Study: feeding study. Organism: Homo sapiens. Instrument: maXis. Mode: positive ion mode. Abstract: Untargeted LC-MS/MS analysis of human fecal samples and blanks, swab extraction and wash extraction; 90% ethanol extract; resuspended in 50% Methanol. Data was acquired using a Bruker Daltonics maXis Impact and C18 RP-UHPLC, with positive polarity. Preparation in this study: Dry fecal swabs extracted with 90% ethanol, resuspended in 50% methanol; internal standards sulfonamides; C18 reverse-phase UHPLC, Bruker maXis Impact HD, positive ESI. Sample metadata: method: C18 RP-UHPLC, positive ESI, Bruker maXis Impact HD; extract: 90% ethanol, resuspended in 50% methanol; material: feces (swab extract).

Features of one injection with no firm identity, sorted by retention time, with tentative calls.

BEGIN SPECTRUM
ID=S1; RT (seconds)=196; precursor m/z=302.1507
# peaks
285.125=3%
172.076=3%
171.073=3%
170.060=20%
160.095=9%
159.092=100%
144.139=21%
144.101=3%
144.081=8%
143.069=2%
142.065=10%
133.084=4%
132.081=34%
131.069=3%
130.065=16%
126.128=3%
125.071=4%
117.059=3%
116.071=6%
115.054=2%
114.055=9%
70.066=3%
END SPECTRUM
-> [M+H]+ of C16H19N3O3; probably trp-pro, NC(Cc1c[nH]c2ccccc12)C(=O)N1CCCC1C(=O)O or a near isomer. Likely class: Carboxylic acids and derivatives.
Chance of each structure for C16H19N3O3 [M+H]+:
- trp-pro, NC(Cc1c[nH]c2ccccc12)C(=O)N1CCCC1C(=O)O (84%)
- none of these (16%)
Fragment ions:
- 170.060: C11H8NO+
- 159.092: C10H11N2+
- 144.081: C10H10N+
- 142.065: C10H8N+
- 132.081: C9H10N+
- 130.065: C9H8N+
- 125.071: C6H9N2O+
- 116.071: C5H10NO2+
- 114.055: C5H8NO2+

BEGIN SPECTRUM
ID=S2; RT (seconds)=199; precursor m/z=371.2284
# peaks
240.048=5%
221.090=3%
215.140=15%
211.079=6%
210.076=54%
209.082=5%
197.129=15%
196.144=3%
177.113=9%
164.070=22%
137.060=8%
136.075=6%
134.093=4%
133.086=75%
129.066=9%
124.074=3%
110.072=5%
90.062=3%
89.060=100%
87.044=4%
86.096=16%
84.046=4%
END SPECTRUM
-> Small ions: 89.060 C4H9O2+, 86.096 C5H12N+. Possible markers: 89.060 (polyethylene glycol unit), 86.096 (leucine or isoleucine immonium). No confident formula. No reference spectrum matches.

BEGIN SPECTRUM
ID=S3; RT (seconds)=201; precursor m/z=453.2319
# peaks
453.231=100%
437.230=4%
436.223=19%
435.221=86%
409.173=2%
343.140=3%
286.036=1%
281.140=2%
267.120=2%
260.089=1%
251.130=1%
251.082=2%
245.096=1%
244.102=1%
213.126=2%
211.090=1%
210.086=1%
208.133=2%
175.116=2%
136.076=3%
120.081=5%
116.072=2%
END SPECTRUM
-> Ion formula probably C19H34N4NaO7+. This ion alone may not settle the call.
Fragment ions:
- 453.231: C19H34N4NaO7+ (precursor)
- 435.221: C19H32N4NaO6+
- 120.081: C8H10N+

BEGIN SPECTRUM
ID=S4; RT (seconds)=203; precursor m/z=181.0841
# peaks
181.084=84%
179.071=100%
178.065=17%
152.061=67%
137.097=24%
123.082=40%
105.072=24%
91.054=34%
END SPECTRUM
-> Ion formula probably C13H10N+. The selected precursor is its M+1 isotope peak.

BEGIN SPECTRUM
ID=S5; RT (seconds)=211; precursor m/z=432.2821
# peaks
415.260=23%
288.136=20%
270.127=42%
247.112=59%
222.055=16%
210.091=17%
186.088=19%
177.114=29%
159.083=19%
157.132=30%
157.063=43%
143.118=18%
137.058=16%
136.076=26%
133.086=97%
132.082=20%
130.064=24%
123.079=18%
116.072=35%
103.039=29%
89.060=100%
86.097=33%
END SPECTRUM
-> Ion formula C18H42NO10+; adduct and structure open. This ion alone may not settle the call.

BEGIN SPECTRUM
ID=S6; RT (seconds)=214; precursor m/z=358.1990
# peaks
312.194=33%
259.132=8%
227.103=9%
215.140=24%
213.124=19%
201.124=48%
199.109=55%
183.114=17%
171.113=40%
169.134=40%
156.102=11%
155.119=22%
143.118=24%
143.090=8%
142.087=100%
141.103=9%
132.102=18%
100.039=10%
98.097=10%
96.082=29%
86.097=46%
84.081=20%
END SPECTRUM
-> C16H28N3O6+; most likely C16H27N3O6 as [M+H]+. No structure assigned.
Fragment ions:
- 312.194: C15H26N3O4+
- 227.103: C10H15N2O4+
- 215.140: C10H19N2O3+
- 213.124: C10H17N2O3+
- 201.124: C9H17N2O3+
- 199.109: C9H15N2O3+
- 183.114: C9H15N2O2+
- 171.113: C8H15N2O2+
- 169.134: C9H17N2O+
- 156.102: C8H14NO2+
- 155.119: C8H15N2O+
- 143.118: C7H15N2O+
- 142.087: C7H12NO2+
- 141.103: C7H13N2O+
- 132.102: C6H14NO2+
- 100.039: C4H6NO2+
- 98.097: C6H12N+
- 96.082: C6H10N+
- 86.097: C5H12N+
- 84.081: C5H10N+

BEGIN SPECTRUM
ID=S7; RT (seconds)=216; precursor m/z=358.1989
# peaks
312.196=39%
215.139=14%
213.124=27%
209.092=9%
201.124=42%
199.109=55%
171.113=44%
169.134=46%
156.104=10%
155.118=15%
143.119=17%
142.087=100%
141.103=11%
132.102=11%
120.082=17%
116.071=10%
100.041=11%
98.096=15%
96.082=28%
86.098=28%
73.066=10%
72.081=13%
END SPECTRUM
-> C16H28N3O6+; most likely C16H27N3O6 as [M+H]+. No structure assigned.
Fragment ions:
- 215.139: C10H19N2O3+
- 213.124: C10H17N2O3+
- 209.092: C10H13N2O3+
- 201.124: C9H17N2O3+
- 199.109: C9H15N2O3+
- 171.113: C8H15N2O2+
- 169.134: C9H17N2O+
- 155.118: C8H15N2O+
- 143.119: C7H15N2O+
- 142.087: C7H12NO2+
- 141.103: C7H13N2O+
- 132.102: C6H14NO2+
- 120.082: C8H10N+
- 116.071: C5H10NO2+
- 98.096: C6H12N+
- 96.082: C6H10N+
- 86.098: C5H12N+
- 73.066: C4H9O+
- 72.081: C4H10N+

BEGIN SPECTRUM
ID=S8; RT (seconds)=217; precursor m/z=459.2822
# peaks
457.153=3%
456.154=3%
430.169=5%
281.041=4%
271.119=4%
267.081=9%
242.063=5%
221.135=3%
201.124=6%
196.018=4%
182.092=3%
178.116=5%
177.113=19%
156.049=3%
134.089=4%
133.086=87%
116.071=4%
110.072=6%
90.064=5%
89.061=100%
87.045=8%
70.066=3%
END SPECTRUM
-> Likely decaethylene glycol, OCCOCCOCCOCCOCCOCCOCCOCCOCCOCCO (C20H42O11, [M+H]+).
Chance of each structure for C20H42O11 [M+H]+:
- decaethylene glycol, OCCOCCOCCOCCOCCOCCOCCOCCOCCOCCO (82%)
- none of these (18%)
Fragment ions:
- 177.113: C8H17O4+ (*CCOCCOCCOCCO)
- 133.086: C6H13O3+ (*CCOCCOCCO)
- 89.061: C4H9O2+ (*CCOCCO)
- 87.045: C4H7O2+

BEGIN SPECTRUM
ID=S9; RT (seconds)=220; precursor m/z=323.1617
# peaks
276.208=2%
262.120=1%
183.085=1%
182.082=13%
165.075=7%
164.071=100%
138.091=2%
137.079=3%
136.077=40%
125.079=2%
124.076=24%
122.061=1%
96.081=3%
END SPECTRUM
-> Ion formula probably C16H23N2O5+.
Fragment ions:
- 182.082: C9H12NO3+
- 164.071: C9H10NO2+
- 136.077: C8H10NO+
- 124.076: C7H10NO+

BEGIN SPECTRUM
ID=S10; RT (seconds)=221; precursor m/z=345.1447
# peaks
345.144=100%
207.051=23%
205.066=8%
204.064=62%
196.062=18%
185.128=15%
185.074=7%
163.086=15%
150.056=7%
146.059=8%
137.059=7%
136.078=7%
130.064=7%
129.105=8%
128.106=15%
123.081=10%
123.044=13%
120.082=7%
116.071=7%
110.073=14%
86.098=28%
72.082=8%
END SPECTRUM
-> Small ions: 120.082 C8H10N+, 116.071 C5H10NO2+, 86.098 C5H12N+, 72.082 C4H10N+. Possible markers: 86.098 (leucine or isoleucine immonium). No confident formula. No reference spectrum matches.

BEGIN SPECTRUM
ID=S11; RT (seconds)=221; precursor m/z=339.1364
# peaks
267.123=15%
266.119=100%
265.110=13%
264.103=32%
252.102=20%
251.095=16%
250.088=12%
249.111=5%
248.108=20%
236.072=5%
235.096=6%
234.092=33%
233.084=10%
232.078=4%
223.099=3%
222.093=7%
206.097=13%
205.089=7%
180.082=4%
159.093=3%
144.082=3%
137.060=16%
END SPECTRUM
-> Tentatively COc1cc(C2NC(C(=O)O)Cc3c2[nH]c2ccccc32)ccc1O or a related isomer (C19H18N2O4, [M+H]+). Likely class: Harmala alkaloids. This scan alone may not settle the call.
Chance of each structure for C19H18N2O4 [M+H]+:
- COc1cc(C2NC(C(=O)O)Cc3c2[nH]c2ccccc32)ccc1O (33%)
- COc1ccc(C2NC(C(=O)O)Cc3c2[nH]c2ccccc32)cc1O (17%)
- none of these (50%)
Fragment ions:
- 266.119: C17H16NO2+
- 264.103: C17H14NO2+
- 252.102: C16H14NO2+
- 250.088: C16H12NO2+
- 248.108: C17H14NO+
- 236.072: C15H10NO2+
- 234.092: C16H12NO+
- 232.078: C16H10NO+
- 222.093: C15H12NO+
- 206.097: C15H12N+
- 137.060: C8H9O2+

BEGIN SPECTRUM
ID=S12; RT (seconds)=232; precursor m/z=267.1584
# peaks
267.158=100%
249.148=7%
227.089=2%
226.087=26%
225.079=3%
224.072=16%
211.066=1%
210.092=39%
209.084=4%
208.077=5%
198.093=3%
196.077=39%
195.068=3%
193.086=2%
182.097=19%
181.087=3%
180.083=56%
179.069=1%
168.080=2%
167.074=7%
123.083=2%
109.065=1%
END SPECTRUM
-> Probably not a sample metabolite as such: calcium adduct ion, CaC9H27N2O4+.

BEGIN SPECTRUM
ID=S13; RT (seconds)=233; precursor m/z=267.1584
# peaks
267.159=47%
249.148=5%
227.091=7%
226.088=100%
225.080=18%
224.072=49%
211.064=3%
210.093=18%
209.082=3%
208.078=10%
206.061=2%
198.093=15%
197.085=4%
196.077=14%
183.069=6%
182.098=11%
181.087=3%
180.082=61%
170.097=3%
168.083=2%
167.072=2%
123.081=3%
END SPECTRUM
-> Probably not a sample metabolite as such: calcium adduct ion, CaC9H27N2O4+.

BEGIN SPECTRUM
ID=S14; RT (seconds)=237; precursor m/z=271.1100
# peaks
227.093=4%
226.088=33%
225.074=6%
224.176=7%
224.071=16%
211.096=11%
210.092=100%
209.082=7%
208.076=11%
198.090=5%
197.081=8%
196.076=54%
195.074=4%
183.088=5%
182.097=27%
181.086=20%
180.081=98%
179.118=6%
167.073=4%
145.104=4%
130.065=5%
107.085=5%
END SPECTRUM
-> [M+H]+ of C15H14N2O3; best candidate, uncertain: 10,11-Dihydro-10,11-dihydroxycarbamazepine, NC(=O)N1c2ccccc2C(O)C(O)c2ccccc21.
Chance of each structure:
- 10,11-Dihydro-10,11-dihydroxycarbamazepine, NC(=O)N1c2ccccc2C(O)C(O)c2ccccc21 as [M+H]+ (55%)
- O=C(O)N1c2ccccc2C2OC2c2ccccc21 as [M+NH4]+ (in silico) (7%)
- none of these (38%)
Fragment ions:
- 226.088: C14H12NO2+
- 224.071: C14H10NO2+
- 210.092: C14H12NO+
- 208.076: C14H10NO+
- 198.090: C13H12NO+
- 196.076: C13H10NO+
- 182.097: C13H12N+
- 180.081: C13H10N+
- 130.065: C9H8N+
- 107.085: C8H11+

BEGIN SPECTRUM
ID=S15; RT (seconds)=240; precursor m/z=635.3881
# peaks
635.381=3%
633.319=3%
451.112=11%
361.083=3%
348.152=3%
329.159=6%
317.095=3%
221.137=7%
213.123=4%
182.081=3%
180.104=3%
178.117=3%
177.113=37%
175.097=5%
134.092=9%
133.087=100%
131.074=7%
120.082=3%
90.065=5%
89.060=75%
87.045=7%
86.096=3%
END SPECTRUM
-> Likely HO-PEG14-OH, OCCOCCOCCOCCOCCOCCOCCOCCOCCOCCOCCOCCOCCOCCO (C28H58O15, [M+H]+). Likely class: Organooxygen compounds.
Chance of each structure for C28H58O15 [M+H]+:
- HO-PEG14-OH, OCCOCCOCCOCCOCCOCCOCCOCCOCCOCCOCCOCCOCCOCCO (79%)
- none of these (21%)
Fragment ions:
- 635.381: C28H59O15+ (precursor)
- 329.159: C16H25O7+
- 221.137: C10H21O5+ (*CCOCCOCCOCCOCCO)
- 177.113: C8H17O4+ (*CCOCCOCCOCCO)
- 175.097: C8H15O4+
- 133.087: C6H13O3+ (*CCOCCOCCO)
- 89.060: C4H9O2+ (*CCOCCO)
- 87.045: C4H7O2+

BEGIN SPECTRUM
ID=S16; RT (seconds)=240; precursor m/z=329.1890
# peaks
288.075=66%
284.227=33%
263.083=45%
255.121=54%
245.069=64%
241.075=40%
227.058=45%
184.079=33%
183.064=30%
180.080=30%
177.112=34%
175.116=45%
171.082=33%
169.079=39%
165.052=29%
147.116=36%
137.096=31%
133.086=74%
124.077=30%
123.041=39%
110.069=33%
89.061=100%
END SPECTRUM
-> Small ions: 124.077 C7H10NO+. No confident formula. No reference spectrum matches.

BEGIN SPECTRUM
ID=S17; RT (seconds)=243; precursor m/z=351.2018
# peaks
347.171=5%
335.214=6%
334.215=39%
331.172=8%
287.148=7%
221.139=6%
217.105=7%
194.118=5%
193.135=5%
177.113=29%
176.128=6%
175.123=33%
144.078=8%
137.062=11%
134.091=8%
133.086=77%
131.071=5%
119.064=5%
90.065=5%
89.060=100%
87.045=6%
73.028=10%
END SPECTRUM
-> Small ions: 89.060 C4H9O2+, 87.045 C4H7O2+, 73.028 C3H5O2+. Possible markers: 89.060 (polyethylene glycol unit). No confident formula. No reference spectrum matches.

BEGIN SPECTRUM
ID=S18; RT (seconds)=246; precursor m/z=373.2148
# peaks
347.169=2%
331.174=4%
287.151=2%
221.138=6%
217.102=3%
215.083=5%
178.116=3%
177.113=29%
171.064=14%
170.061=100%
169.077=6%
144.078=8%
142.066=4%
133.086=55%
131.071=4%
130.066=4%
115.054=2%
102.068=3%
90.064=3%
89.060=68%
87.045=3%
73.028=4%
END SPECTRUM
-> Probably not a sample metabolite as such: magnesium adduct ion, MgC17H35NO4S+.

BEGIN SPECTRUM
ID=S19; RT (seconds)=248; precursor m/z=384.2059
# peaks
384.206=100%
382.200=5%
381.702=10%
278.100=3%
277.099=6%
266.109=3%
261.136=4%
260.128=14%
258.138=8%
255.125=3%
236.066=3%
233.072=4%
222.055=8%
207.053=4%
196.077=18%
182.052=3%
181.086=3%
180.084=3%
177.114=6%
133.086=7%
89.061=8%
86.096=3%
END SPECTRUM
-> Small ions: 86.096 C5H12N+. Possible markers: 86.096 (leucine or isoleucine immonium). No confident formula. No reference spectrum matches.

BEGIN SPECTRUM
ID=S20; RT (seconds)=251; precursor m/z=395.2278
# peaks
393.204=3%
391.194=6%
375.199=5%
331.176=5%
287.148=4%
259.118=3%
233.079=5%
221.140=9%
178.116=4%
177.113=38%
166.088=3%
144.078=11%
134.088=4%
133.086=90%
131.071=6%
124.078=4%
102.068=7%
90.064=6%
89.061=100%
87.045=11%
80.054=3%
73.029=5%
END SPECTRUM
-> Probably not a sample metabolite as such: magnesium adduct ion, MgC18H33N3O5+.

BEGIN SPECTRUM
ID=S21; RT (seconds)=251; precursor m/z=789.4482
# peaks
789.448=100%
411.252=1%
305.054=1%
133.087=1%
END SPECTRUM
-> Ion formula probably C34H70NaO18+. This scan alone may not settle the call.
Fragment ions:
- 789.448: C34H70NaO18+ (precursor)
- 133.087: C6H13O3+

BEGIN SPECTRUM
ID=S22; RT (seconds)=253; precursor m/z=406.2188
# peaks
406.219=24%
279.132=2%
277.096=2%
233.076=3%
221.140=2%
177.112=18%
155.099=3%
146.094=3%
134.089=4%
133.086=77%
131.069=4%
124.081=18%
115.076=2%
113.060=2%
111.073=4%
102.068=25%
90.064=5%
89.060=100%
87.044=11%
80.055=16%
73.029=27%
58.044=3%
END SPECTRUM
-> Small ions: 89.060 C4H9O2+, 87.044 C4H7O2+, 73.029 C3H5O2+. Possible markers: 89.060 (polyethylene glycol unit). No confident formula. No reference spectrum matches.
